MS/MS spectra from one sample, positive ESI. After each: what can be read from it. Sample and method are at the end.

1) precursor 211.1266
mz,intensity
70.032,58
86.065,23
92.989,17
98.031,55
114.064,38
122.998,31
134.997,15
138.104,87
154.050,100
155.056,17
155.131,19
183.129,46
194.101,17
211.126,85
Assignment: No formula scored well. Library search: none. RT 0.1 min.

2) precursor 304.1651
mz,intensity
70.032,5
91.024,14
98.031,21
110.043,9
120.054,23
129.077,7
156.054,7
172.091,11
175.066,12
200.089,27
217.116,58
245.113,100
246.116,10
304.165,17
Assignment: Reads as magnesium adduct ion (MgC14H29O3Cl+). RT 0.9 min.

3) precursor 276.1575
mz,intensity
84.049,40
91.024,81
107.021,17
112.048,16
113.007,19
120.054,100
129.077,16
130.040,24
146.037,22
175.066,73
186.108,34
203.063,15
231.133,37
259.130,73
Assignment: Neutral losses: NH3 to 259.130. No formula scored well. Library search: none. RT 0.6 min.

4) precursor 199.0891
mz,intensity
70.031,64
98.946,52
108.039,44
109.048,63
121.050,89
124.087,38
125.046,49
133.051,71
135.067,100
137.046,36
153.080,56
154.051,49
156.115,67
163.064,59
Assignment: By mass alone: 124.087 C6H10N3+. No formula scored well. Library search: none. RT 0.5 min.

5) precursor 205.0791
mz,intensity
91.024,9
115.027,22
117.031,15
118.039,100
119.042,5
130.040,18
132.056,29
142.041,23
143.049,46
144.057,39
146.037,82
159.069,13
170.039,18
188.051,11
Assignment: No formula scored well. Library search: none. RT 0.8 min.

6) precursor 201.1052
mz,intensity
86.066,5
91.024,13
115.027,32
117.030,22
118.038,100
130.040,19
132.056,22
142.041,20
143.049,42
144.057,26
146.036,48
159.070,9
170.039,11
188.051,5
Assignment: No formula scored well. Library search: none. RT 0.7 min.

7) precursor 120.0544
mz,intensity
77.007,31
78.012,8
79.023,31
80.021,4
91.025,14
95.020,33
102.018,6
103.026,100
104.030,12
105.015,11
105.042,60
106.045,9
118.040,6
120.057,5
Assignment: By mass alone: 118.040 C6H4N3+. No formula scored well. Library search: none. RT 0.5 min.

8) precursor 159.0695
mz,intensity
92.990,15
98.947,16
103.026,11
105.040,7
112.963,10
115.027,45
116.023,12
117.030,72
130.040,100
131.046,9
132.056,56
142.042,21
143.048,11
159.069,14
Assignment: Neutral losses: NH3 to 142.042. No formula scored well. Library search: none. RT 0.9 min.

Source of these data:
Study organism: Skin microbe isolates
MS platform: impact HD
Extract: SPE HLB, 100% MeOH elution
Setting: human skin isolate
Medium: TSB
Material: culture extract of skin isolate
Project: Human Skin Microbiome Isolates
MassIVE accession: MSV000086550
